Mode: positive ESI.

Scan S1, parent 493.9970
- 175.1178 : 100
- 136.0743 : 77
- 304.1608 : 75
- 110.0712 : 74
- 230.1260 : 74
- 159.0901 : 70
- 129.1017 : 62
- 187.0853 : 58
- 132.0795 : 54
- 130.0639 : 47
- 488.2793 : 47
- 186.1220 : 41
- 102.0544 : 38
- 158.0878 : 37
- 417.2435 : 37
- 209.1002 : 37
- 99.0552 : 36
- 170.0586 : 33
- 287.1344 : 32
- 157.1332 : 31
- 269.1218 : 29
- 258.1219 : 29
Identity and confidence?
Fragments with one fitting formula: 102.0544 C4H8NO2+. tR 3.7 min.

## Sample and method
Organism or sample type: Homo sapiens
Instrument: maXis
Study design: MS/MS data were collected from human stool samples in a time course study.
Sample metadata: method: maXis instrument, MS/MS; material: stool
Study: Human Stool Study from Human Stool
Accession: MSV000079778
